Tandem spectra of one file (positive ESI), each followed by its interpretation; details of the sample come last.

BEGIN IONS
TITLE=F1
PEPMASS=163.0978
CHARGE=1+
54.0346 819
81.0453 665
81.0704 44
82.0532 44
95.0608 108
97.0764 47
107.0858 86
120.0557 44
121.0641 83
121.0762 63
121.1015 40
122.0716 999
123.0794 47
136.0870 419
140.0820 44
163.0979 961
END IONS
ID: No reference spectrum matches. Formula: undetermined. Fragments with one fitting formula: 136.0870 C7H10N3+, 122.0716 C6H8N3+, 121.0762 C7H9N2+, 107.0858 C8H11+, 95.0608 C5H7N2+, 81.0453 C4H5N2+. It comes off at 8.5 min.

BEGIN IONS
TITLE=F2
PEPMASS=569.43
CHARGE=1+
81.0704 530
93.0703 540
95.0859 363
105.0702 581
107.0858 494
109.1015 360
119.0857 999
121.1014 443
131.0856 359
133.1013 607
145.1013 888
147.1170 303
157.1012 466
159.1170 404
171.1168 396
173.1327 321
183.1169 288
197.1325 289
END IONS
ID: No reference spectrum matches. Formula: undetermined. Fragments with one fitting formula: 173.1327 C13H17+, 171.1168 C13H15+, 159.1170 C12H15+, 157.1012 C12H13+, 147.1170 C11H15+, 145.1013 C11H13+, 133.1013 C10H13+, 131.0856 C10H11+, 119.0857 C9H11+, 109.1015 C8H13+, 107.0858 C8H11+, 105.0702 C8H9+, 95.0859 C7H11+, 93.0703 C7H9+, 81.0704 C6H9+. It comes off at 8.5 min.

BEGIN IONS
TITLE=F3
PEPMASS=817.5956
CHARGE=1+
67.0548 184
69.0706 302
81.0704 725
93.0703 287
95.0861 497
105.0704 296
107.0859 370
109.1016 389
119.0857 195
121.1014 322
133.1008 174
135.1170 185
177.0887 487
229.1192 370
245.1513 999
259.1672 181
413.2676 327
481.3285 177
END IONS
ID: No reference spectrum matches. Formula: undetermined. Fragments with one fitting formula: 135.1170 C10H15+, 119.0857 C9H11+, 109.1016 C8H13+, 107.0859 C8H11+, 105.0704 C8H9+, 95.0861 C7H11+, 93.0703 C7H9+, 81.0704 C6H9+, 67.0548 C5H7+. It comes off at 8.5 min.

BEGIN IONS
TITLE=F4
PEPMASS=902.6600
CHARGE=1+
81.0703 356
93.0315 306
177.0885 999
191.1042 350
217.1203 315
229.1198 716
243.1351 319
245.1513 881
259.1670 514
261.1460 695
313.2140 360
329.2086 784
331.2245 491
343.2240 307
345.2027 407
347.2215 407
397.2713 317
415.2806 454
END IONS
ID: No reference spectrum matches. Formula: undetermined. Fragments with one fitting formula: 81.0703 C6H9+. It comes off at 8.5 min.

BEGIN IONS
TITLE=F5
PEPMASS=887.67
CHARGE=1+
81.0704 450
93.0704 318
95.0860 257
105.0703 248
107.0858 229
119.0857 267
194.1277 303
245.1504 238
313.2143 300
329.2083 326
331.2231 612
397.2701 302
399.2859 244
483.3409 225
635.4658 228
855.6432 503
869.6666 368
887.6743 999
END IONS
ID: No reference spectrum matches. Formula: undetermined. Fragments with one fitting formula: 119.0857 C9H11+, 107.0858 C8H11+, 105.0703 C8H9+, 95.0860 C7H11+, 93.0704 C7H9+, 81.0704 C6H9+. It comes off at 8.5 min.

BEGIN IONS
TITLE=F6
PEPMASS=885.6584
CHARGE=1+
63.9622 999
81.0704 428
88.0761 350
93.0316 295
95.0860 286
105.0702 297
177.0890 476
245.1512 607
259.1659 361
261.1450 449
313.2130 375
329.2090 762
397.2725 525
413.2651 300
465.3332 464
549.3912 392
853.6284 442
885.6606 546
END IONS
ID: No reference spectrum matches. Formula: undetermined. Fragments with one fitting formula: 105.0702 C8H9+, 95.0860 C7H11+, 88.0761 C4H10NO+, 81.0704 C6H9+. It comes off at 8.5 min.

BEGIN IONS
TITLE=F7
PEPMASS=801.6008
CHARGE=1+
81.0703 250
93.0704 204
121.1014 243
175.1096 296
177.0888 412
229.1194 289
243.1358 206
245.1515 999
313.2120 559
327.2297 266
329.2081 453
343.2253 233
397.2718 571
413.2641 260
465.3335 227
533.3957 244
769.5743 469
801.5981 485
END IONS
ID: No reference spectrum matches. Formula: undetermined. Fragments with one fitting formula: 93.0704 C7H9+, 81.0703 C6H9+. It comes off at 8.5 min.

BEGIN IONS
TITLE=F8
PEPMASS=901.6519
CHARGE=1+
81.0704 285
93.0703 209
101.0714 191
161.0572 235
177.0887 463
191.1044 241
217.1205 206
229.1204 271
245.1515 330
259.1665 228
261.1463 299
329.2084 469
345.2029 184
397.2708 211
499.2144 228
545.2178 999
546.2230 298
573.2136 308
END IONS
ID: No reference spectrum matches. Formula: undetermined. Fragments with one fitting formula: 101.0714 C4H9N2O+, 93.0703 C7H9+, 81.0704 C6H9+. It comes off at 8.5 min.

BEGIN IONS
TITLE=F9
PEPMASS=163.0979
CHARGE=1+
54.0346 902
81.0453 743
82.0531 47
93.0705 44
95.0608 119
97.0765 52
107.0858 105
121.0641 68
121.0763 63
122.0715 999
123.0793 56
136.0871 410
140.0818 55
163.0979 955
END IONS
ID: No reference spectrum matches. Formula: undetermined. Fragments with one fitting formula: 136.0871 C7H10N3+, 122.0715 C6H8N3+, 121.0763 C7H9N2+, 107.0858 C8H11+, 95.0608 C5H7N2+, 81.0453 C4H5N2+. It comes off at 8.5 min.

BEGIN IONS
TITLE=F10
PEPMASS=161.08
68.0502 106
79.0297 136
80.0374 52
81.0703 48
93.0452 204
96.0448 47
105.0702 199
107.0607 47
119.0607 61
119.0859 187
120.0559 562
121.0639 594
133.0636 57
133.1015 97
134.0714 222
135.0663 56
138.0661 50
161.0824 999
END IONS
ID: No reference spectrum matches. Formula: undetermined. Fragments with one fitting formula: 135.0663 C6H7N4+, 107.0607 C6H7N2+, 96.0448 C5H6NO+, 93.0452 C5H5N2+, 81.0703 C6H9+, 79.0297 C4H3N2+. It comes off at 8.5 min.

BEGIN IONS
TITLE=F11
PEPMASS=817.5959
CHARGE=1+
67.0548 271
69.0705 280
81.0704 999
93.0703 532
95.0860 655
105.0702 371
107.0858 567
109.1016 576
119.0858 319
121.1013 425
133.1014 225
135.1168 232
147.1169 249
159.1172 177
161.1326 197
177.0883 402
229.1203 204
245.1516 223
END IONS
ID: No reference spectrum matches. Formula: undetermined. Fragments with one fitting formula: 161.1326 C12H17+, 159.1172 C12H15+, 147.1169 C11H15+, 135.1168 C10H15+, 133.1014 C10H13+, 119.0858 C9H11+, 109.1016 C8H13+, 107.0858 C8H11+, 105.0702 C8H9+, 95.0860 C7H11+, 93.0703 C7H9+, 81.0704 C6H9+, 67.0548 C5H7+. It comes off at 8.5 min.

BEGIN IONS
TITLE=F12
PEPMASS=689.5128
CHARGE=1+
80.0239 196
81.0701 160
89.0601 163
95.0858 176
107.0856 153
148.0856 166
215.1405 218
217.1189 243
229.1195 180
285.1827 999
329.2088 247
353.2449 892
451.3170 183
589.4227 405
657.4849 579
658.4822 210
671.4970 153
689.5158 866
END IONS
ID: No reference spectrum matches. Formula: undetermined. Fragments with one fitting formula: 107.0856 C8H11+, 95.0858 C7H11+, 89.0601 C4H9O2+, 81.0701 C6H9+. Possible markers: 89.0601 (polyethylene glycol unit). It comes off at 8.6 min.

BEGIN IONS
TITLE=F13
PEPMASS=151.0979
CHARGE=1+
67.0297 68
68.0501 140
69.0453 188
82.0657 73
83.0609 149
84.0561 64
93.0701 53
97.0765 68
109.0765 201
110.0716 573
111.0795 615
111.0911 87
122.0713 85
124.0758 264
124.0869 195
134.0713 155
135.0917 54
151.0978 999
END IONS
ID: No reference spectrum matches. Formula: undetermined. Fragments with one fitting formula: 134.0713 C7H8N3+, 124.0869 C6H10N3+, 124.0758 C7H10NO+, 122.0713 C6H8N3+, 110.0716 C5H8N3+, 109.0765 C6H9N2+, 97.0765 C5H9N2+, 93.0701 C7H9+, 84.0561 C3H6N3+, 83.0609 C4H7N2+, 82.0657 C5H8N+, 69.0453 C3H5N2+, 68.0501 C4H6N+, 67.0297 C3H3N2+. Possible markers: 110.0716 (histidine immonium). It comes off at 8.6 min.

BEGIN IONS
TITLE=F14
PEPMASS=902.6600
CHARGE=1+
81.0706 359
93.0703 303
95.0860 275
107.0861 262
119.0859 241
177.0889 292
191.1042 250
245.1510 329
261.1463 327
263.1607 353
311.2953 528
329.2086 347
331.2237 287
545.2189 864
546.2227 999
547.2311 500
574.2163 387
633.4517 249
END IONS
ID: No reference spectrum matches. Formula: undetermined. Fragments with one fitting formula: 119.0859 C9H11+, 107.0861 C8H11+, 95.0860 C7H11+, 93.0703 C7H9+. It comes off at 8.6 min.

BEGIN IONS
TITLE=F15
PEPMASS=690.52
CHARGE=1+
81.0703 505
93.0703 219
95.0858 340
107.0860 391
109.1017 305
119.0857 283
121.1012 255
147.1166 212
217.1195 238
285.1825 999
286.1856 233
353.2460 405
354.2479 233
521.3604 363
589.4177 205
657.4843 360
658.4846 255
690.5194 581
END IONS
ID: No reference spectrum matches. Formula: undetermined. Fragments with one fitting formula: 147.1166 C11H15+, 119.0857 C9H11+, 109.1017 C8H13+, 107.0860 C8H11+, 95.0858 C7H11+, 93.0703 C7H9+, 81.0703 C6H9+. It comes off at 8.6 min.

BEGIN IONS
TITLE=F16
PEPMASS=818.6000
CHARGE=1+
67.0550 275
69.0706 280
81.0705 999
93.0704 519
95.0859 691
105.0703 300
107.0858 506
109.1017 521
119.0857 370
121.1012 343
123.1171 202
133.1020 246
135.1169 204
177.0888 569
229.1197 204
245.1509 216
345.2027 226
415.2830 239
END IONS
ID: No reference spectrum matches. Formula: undetermined. Fragments with one fitting formula: 135.1169 C10H15+, 123.1171 C9H15+, 119.0857 C9H11+, 109.1017 C8H13+, 107.0858 C8H11+, 105.0703 C8H9+, 95.0859 C7H11+, 93.0704 C7H9+, 81.0705 C6H9+. It comes off at 8.6 min.

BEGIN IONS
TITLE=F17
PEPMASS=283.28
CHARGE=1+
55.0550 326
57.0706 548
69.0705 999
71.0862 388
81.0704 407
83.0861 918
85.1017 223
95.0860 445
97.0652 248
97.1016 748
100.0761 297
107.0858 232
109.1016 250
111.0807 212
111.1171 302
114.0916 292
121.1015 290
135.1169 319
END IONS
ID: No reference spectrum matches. Formula: undetermined. Fragments with one fitting formula: 83.0861 C6H11+, 81.0704 C6H9+, 71.0862 C5H11+, 69.0705 C5H9+. It comes off at 8.6 min.

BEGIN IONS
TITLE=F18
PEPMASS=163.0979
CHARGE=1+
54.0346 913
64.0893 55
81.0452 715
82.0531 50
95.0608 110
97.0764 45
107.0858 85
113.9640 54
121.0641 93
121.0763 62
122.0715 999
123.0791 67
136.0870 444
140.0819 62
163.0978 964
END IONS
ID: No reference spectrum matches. Formula: undetermined. Fragments with one fitting formula: 136.0870 C7H10N3+, 122.0715 C6H8N3+, 121.0763 C7H9N2+, 107.0858 C8H11+, 95.0608 C5H7N2+, 81.0452 C4H5N2+. It comes off at 8.6 min.

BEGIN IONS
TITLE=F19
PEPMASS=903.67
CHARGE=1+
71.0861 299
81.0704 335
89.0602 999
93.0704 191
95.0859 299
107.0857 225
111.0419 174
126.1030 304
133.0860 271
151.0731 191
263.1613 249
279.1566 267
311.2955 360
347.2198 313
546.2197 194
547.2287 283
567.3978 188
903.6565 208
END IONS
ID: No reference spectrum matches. Formula: undetermined. Fragments with one fitting formula: 133.0860 C6H13O3+, 126.1030 C6H12N3+, 107.0857 C8H11+, 95.0859 C7H11+, 93.0704 C7H9+, 89.0602 C4H9O2+, 81.0704 C6H9+, 71.0861 C5H11+. Possible markers: 133.0860 (polyethylene glycol unit), 89.0602 (polyethylene glycol unit). It comes off at 8.6 min.

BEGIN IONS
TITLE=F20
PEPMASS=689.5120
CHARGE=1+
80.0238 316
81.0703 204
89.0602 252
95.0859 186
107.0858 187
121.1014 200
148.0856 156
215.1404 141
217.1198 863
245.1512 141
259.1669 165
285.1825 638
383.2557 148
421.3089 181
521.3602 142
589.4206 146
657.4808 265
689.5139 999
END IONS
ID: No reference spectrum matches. Formula: undetermined. Fragments with one fitting formula: 107.0858 C8H11+, 95.0859 C7H11+, 89.0602 C4H9O2+, 81.0703 C6H9+. Possible markers: 89.0602 (polyethylene glycol unit). It comes off at 8.6 min.

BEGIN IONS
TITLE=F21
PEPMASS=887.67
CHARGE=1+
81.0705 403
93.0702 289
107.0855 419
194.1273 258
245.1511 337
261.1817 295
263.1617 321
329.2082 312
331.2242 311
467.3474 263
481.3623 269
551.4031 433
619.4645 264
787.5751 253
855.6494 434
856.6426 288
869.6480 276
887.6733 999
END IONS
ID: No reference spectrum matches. Formula: undetermined. Fragments with one fitting formula: 107.0855 C8H11+, 93.0702 C7H9+, 81.0705 C6H9+. It comes off at 8.6 min.

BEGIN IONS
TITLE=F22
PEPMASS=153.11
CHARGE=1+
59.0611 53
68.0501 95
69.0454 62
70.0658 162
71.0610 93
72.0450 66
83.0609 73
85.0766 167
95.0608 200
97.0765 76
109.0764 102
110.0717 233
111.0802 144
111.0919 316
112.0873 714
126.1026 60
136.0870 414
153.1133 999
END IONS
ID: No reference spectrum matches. Formula: undetermined. Fragments with one fitting formula: 85.0766 C4H9N2+, 71.0610 C3H7N2+, 70.0658 C4H8N+. Possible markers: 70.0658 (proline immonium). It comes off at 8.6 min.

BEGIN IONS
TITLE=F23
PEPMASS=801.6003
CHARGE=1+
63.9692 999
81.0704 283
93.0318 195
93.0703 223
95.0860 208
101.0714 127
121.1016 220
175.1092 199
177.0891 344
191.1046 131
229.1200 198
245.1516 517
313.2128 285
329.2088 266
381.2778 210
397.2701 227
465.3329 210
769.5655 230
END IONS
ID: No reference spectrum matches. Formula: undetermined. Fragments with one fitting formula: 101.0714 C4H9N2O+, 95.0860 C7H11+, 93.0703 C7H9+, 81.0704 C6H9+. It comes off at 8.6 min.

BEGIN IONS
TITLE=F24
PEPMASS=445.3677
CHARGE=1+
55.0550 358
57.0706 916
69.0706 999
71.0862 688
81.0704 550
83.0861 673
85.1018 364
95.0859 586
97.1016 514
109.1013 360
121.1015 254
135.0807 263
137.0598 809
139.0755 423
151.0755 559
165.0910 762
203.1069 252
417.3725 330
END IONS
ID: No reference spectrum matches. Formula: undetermined. Fragments with one fitting formula: 135.0807 C9H11O+, 109.1013 C8H13+, 97.1016 C7H13+, 95.0859 C7H11+, 85.1018 C6H13+, 83.0861 C6H11+, 81.0704 C6H9+. It comes off at 8.6 min.

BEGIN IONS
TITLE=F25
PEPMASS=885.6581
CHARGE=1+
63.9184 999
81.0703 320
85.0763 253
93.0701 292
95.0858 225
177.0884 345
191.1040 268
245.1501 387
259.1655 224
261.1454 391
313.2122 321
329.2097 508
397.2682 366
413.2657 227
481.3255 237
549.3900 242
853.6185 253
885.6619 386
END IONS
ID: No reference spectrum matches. Formula: undetermined. Fragments with one fitting formula: 95.0858 C7H11+, 93.0701 C7H9+, 85.0763 C4H9N2+, 81.0703 C6H9+. It comes off at 8.6 min.

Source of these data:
Species: Euphorbiaceae
MS platform: Q-Exactive Plus
Preparation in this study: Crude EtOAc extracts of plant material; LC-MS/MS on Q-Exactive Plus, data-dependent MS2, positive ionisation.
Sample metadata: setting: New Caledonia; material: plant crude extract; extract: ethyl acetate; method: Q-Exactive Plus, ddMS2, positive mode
Title: New Caledonian Euphorbiaceae part2
